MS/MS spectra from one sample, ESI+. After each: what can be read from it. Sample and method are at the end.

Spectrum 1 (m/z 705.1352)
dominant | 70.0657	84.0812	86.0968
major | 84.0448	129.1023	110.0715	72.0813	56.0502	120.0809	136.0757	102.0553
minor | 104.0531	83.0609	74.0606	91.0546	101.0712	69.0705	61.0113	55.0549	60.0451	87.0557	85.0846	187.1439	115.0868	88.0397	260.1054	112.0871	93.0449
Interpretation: Low-mass fragments fit 120.0809 C8H10N+, 110.0715 C5H8N3+, 102.0553 C4H8NO2+, 101.0712 C4H9N2O+, 91.0546 C7H7+, 87.0557 C3H7N2O+, 86.0968 C5H12N+, 84.0812 C5H10N+, 84.0448 C4H6NO+, 83.0609 C4H7N2+, 74.0606 C3H8NO+, 72.0813 C4H10N+, 70.0657 C4H8N+, 69.0705 C5H9+, 60.0451 C2H6NO+, 56.0502 C3H6N+, 55.0549 C4H7+. Eluted at 366 s.

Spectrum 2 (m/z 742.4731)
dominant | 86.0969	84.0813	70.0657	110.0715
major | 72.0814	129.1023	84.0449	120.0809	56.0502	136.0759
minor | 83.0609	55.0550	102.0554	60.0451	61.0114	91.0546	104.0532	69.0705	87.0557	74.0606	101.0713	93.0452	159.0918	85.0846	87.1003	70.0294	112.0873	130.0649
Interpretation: Low-mass fragments fit 159.0918 C10H11N2+, 120.0809 C8H10N+, 110.0715 C5H8N3+, 102.0554 C4H8NO2+, 101.0713 C4H9N2O+, 93.0452 C5H5N2+, 91.0546 C7H7+, 87.0557 C3H7N2O+, 86.0969 C5H12N+, 84.0813 C5H10N+, 84.0449 C4H6NO+, 83.0609 C4H7N2+, 74.0606 C3H8NO+, 72.0814 C4H10N+, 70.0657 C4H8N+, 69.0705 C5H9+, 60.0451 C2H6NO+, 56.0502 C3H6N+, 55.0550 C4H7+. Eluted at 362 s.

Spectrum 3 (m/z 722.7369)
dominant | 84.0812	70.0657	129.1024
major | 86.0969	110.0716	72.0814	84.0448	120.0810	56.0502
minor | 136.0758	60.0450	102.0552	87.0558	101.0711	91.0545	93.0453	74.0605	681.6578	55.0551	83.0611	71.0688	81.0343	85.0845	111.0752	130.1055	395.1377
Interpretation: Low-mass fragments fit 120.0810 C8H10N+, 110.0716 C5H8N3+, 102.0552 C4H8NO2+, 101.0711 C4H9N2O+, 93.0453 C5H5N2+, 91.0545 C7H7+, 87.0558 C3H7N2O+, 86.0969 C5H12N+, 84.0812 C5H10N+, 84.0448 C4H6NO+, 83.0611 C4H7N2+, 74.0605 C3H8NO+, 72.0814 C4H10N+, 70.0657 C4H8N+, 60.0450 C2H6NO+, 56.0502 C3H6N+, 55.0551 C4H7+. Eluted at 371 s.

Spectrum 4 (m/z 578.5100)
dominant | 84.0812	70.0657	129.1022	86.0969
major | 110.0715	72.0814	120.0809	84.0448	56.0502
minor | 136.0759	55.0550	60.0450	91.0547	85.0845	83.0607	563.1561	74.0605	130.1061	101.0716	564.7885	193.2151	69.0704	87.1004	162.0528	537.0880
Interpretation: Low-mass fragments fit 120.0809 C8H10N+, 110.0715 C5H8N3+, 91.0547 C7H7+, 86.0969 C5H12N+, 84.0812 C5H10N+, 84.0448 C4H6NO+, 83.0607 C4H7N2+, 72.0814 C4H10N+, 70.0657 C4H8N+, 60.0450 C2H6NO+, 56.0502 C3H6N+, 55.0550 C4H7+. Eluted at 365 s.

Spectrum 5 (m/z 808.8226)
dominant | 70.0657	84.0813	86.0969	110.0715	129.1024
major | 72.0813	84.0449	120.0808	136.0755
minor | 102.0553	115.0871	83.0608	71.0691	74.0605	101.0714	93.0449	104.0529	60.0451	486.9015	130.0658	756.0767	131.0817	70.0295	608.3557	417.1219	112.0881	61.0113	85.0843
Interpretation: Low-mass fragments fit 131.0817 C5H11N2O2+, 130.0658 C9H8N+, 120.0808 C8H10N+, 115.0871 C5H11N2O+, 110.0715 C5H8N3+, 102.0553 C4H8NO2+, 101.0714 C4H9N2O+, 93.0449 C5H5N2+, 86.0969 C5H12N+, 84.0813 C5H10N+, 84.0449 C4H6NO+, 83.0608 C4H7N2+, 74.0605 C3H8NO+, 72.0813 C4H10N+, 70.0657 C4H8N+, 70.0295 C3H4NO+, 60.0451 C2H6NO+. Eluted at 372 s.

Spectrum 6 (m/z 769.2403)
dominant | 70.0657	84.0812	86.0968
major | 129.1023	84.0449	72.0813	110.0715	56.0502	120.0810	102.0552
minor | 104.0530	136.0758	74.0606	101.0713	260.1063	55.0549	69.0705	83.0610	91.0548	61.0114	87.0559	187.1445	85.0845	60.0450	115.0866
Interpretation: Low-mass fragments fit 120.0810 C8H10N+, 110.0715 C5H8N3+, 102.0552 C4H8NO2+, 101.0713 C4H9N2O+, 91.0548 C7H7+, 87.0559 C3H7N2O+, 86.0968 C5H12N+, 84.0812 C5H10N+, 84.0449 C4H6NO+, 83.0610 C4H7N2+, 74.0606 C3H8NO+, 72.0813 C4H10N+, 70.0657 C4H8N+, 69.0705 C5H9+, 56.0502 C3H6N+, 55.0549 C4H7+. Eluted at 370 s.

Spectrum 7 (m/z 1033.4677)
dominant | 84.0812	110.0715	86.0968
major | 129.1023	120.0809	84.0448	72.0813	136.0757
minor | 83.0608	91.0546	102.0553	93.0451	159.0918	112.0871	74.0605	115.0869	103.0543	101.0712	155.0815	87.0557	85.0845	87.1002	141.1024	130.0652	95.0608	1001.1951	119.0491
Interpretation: Low-mass fragments fit 159.0918 C10H11N2+, 130.0652 C9H8N+, 120.0809 C8H10N+, 115.0869 C5H11N2O+, 112.0871 C5H10N3+, 110.0715 C5H8N3+, 103.0543 C8H7+, 102.0553 C4H8NO2+, 101.0712 C4H9N2O+, 93.0451 C5H5N2+, 91.0546 C7H7+, 87.0557 C3H7N2O+, 86.0968 C5H12N+, 84.0812 C5H10N+, 84.0448 C4H6NO+, 83.0608 C4H7N2+, 74.0605 C3H8NO+, 72.0813 C4H10N+. Eluted at 363 s.

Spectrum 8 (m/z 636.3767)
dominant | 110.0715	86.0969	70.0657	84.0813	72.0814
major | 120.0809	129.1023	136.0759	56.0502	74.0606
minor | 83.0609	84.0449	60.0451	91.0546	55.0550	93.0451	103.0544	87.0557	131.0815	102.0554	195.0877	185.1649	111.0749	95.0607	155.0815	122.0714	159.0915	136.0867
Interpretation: Low-mass fragments fit 131.0815 C5H11N2O2+, 122.0714 C6H8N3+, 120.0809 C8H10N+, 110.0715 C5H8N3+, 103.0544 C8H7+, 102.0554 C4H8NO2+, 95.0607 C5H7N2+, 93.0451 C5H5N2+, 91.0546 C7H7+, 87.0557 C3H7N2O+, 86.0969 C5H12N+, 84.0813 C5H10N+, 84.0449 C4H6NO+, 83.0609 C4H7N2+, 74.0606 C3H8NO+, 72.0814 C4H10N+, 70.0657 C4H8N+, 60.0451 C2H6NO+, 56.0502 C3H6N+, 55.0550 C4H7+. Eluted at 363 s.

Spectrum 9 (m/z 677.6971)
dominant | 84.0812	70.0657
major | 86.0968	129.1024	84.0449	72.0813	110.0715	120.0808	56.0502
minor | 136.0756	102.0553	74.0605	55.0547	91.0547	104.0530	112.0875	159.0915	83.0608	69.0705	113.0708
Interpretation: Low-mass fragments fit 120.0808 C8H10N+, 110.0715 C5H8N3+, 102.0553 C4H8NO2+, 91.0547 C7H7+, 86.0968 C5H12N+, 84.0812 C5H10N+, 84.0449 C4H6NO+, 74.0605 C3H8NO+, 72.0813 C4H10N+, 70.0657 C4H8N+, 56.0502 C3H6N+, 55.0547 C4H7+. Eluted at 369 s.

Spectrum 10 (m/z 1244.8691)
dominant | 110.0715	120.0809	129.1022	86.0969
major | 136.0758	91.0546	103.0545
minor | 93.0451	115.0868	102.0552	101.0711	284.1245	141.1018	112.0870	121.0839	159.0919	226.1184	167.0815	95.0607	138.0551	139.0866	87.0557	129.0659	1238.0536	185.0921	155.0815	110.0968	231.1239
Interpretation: Low-mass fragments fit 159.0919 C10H11N2+, 129.0659 C5H9N2O2+, 120.0809 C8H10N+, 115.0868 C5H11N2O+, 112.0870 C5H10N3+, 110.0968 C7H12N+, 110.0715 C5H8N3+, 103.0545 C8H7+, 102.0552 C4H8NO2+, 101.0711 C4H9N2O+, 95.0607 C5H7N2+, 93.0451 C5H5N2+, 91.0546 C7H7+, 87.0557 C3H7N2O+, 86.0969 C5H12N+. Eluted at 363 s.

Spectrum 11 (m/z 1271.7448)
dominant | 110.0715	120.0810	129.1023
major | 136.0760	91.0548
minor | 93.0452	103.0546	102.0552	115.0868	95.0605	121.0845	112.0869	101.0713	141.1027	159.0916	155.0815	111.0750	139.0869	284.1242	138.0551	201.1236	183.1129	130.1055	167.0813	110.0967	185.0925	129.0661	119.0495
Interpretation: Low-mass fragments fit 159.0916 C10H11N2+, 141.1027 C7H13N2O+, 139.0869 C7H11N2O+, 120.0810 C8H10N+, 115.0868 C5H11N2O+, 112.0869 C5H10N3+, 110.0715 C5H8N3+, 103.0546 C8H7+, 102.0552 C4H8NO2+, 101.0713 C4H9N2O+, 95.0605 C5H7N2+, 93.0452 C5H5N2+, 91.0548 C7H7+. Eluted at 362 s.

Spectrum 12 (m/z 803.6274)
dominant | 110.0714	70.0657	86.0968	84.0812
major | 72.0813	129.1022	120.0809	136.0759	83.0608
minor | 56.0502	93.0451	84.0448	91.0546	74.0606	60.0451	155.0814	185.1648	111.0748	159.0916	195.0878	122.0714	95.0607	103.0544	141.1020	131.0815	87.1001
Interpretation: Ion formula probably C44H88N2O8P+. This ion alone may not settle the call. (p = 0.88). Eluted at 365 s.
Fragment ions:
56.0502 = C3H6N+
60.0451 = C2H6NO+
70.0657 = C4H8N+
72.0813 = C4H10N+
74.0606 = C3H8NO+
83.0608 = C4H7N2+
84.0448 = C4H6NO+
84.0812 = C5H10N+
86.0968 = C5H12N+
91.0546 = C7H7+
93.0451 = C5H5N2+
95.0607 = C5H7N2+
103.0544 = C8H7+
120.0809 = C8H10N+
129.1022 = C6H13N2O+
131.0815 = C5H11N2O2+
136.0759 = C8H10NO+
141.1020 = C7H13N2O+
155.0814 = C7H11N2O2+
159.0916 = C10H11N2+
185.1648 = C10H21N2O+

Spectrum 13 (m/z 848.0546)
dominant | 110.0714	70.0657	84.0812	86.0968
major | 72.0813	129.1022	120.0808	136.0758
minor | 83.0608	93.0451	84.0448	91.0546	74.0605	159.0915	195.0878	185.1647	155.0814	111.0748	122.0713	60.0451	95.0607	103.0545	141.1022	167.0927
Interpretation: Low-mass fragments fit 159.0915 C10H11N2+, 122.0713 C6H8N3+, 120.0808 C8H10N+, 110.0714 C5H8N3+, 93.0451 C5H5N2+, 91.0546 C7H7+, 86.0968 C5H12N+, 84.0812 C5H10N+, 84.0448 C4H6NO+, 83.0608 C4H7N2+, 74.0605 C3H8NO+, 72.0813 C4H10N+, 70.0657 C4H8N+. Eluted at 368 s.

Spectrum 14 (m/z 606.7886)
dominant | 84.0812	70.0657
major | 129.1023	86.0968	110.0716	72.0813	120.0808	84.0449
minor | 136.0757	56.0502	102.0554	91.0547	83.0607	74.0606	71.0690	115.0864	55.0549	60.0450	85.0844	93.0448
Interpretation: Low-mass fragments fit 120.0808 C8H10N+, 115.0864 C5H11N2O+, 102.0554 C4H8NO2+, 91.0547 C7H7+, 86.0968 C5H12N+, 84.0812 C5H10N+, 84.0449 C4H6NO+, 83.0607 C4H7N2+, 74.0606 C3H8NO+, 72.0813 C4H10N+, 70.0657 C4H8N+, 60.0450 C2H6NO+, 56.0502 C3H6N+, 55.0549 C4H7+. Eluted at 366 s.

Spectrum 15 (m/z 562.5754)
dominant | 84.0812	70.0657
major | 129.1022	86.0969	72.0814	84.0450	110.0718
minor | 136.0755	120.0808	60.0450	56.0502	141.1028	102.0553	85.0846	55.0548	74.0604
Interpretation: Low-mass fragments fit 141.1028 C7H13N2O+, 120.0808 C8H10N+, 102.0553 C4H8NO2+, 86.0969 C5H12N+, 84.0812 C5H10N+, 84.0450 C4H6NO+, 72.0814 C4H10N+, 70.0657 C4H8N+, 60.0450 C2H6NO+, 56.0502 C3H6N+. Eluted at 366 s.

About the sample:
Source: Golden Syrian hamster
MS platform: Q Exactive Plus
Material: spleen
Health: infected with Leishmania donovani
Treatment: antibiotics
Method: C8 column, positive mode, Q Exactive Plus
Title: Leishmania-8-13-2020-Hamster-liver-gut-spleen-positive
